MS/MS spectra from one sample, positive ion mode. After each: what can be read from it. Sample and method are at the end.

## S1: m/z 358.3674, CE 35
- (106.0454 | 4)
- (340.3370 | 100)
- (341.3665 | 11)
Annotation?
Best ion formula, uncertain: C22H48NO2+. Some main peaks are unassigned, so the spectrum may be mixed. Eluted at 18.7 min.

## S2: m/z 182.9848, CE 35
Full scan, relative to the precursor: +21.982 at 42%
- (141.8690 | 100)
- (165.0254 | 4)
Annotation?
Reads as inorganic or metal-containing ion. Eluted at 18.8 min.

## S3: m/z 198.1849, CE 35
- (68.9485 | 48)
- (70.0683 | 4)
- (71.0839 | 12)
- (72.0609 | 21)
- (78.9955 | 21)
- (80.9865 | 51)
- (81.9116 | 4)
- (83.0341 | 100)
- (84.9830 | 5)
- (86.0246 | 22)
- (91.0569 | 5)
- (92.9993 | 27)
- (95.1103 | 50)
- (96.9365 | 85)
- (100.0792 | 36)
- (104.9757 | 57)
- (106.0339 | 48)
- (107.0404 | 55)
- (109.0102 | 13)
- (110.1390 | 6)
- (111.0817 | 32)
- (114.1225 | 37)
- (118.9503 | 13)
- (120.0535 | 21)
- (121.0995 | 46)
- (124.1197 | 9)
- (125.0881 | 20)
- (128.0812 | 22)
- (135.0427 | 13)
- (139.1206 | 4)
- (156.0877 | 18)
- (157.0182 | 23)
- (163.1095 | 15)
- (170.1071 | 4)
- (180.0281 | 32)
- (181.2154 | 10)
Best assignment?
Best ion formula, uncertain: C12H24NO+. Some main peaks are unassigned, so the spectrum may be mixed. Eluted at 18.8 min.

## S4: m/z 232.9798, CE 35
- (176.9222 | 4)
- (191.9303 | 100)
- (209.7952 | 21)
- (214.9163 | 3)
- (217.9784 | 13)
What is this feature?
Reads as inorganic or metal-containing ion. This scan alone may not settle the call. Eluted at 19.0 min.

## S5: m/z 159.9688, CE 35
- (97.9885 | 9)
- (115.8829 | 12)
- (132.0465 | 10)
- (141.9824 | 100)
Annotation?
Reads as inorganic or metal-containing ion. The spectrum may be mixed. Eluted at 19.2 min.

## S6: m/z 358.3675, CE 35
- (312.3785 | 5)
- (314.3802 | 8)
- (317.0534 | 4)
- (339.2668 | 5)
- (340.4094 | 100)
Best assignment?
Best ion formula, uncertain: C22H48NO2+. Some main peaks are unassigned, so the spectrum may be mixed. Eluted at 19.6 min.

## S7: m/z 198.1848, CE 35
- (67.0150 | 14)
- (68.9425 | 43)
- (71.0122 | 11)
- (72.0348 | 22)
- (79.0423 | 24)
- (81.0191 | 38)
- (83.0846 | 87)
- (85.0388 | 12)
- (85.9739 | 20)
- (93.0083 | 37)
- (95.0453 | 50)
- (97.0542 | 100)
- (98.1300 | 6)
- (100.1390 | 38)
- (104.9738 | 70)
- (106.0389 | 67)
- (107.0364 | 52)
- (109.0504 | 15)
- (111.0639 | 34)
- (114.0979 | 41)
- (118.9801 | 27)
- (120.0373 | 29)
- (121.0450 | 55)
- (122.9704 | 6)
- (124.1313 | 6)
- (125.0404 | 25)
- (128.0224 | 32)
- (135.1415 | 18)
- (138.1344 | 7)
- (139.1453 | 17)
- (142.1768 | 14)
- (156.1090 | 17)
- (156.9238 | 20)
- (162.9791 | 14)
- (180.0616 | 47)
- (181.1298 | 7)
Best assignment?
Best ion formula, uncertain: C12H24NO+. Some main peaks are unassigned, so the spectrum may be mixed. Eluted at 19.7 min.

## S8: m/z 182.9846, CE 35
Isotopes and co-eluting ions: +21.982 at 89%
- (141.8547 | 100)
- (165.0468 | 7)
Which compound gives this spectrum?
Reads as inorganic or metal-containing ion. Eluted at 19.7 min.

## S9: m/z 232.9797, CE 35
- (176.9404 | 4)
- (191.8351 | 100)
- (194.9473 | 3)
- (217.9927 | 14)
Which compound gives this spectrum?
Reads as inorganic or metal-containing ion. Eluted at 19.9 min.

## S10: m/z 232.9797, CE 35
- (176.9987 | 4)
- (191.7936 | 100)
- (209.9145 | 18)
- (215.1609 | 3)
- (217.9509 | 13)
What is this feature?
Reads as inorganic or metal-containing ion. Eluted at 20.3 min.

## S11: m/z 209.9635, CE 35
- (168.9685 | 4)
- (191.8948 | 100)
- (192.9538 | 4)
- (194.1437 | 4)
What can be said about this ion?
Reads as inorganic or metal-containing ion. The spectrum may be mixed. Eluted at 20.3 min.

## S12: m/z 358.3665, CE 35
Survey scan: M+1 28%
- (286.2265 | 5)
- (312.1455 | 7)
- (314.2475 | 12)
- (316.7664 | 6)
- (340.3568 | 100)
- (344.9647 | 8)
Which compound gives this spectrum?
Mass differences fit H2O to 340.3568. Tentative formulas, best first: C22H48NO2+ 0.84. The first would be C22H47NO2 as [M+H]+. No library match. Eluted at 20.5 min.

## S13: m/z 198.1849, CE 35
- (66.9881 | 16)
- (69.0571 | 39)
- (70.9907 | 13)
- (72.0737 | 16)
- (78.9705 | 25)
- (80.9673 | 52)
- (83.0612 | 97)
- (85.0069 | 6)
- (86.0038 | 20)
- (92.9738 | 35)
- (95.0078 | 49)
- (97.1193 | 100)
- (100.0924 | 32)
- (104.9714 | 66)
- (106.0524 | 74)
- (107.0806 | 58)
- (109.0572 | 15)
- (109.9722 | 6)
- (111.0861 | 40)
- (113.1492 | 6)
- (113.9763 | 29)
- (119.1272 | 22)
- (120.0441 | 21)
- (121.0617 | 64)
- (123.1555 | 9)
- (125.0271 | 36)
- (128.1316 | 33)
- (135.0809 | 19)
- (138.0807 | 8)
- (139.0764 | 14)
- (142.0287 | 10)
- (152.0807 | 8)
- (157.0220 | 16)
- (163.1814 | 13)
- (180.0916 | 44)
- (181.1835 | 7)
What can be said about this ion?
Best ion formula, uncertain: C12H24NO+. Some main peaks are unassigned, so the spectrum may be mixed. Eluted at 20.6 min.

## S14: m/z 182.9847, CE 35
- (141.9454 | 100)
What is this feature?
Reads as inorganic or metal-containing ion. This scan alone may not settle the call. Eluted at 21.4 min.

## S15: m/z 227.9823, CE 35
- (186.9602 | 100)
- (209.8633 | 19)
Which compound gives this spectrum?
Reads as inorganic or metal-containing ion. The spectrum may be mixed. Eluted at 21.5 min.

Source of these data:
Instrument: LTQ-FT (Thermo Fisher Scientific)
Run details: blank injection
Data set: LC-MS analysis of parsley
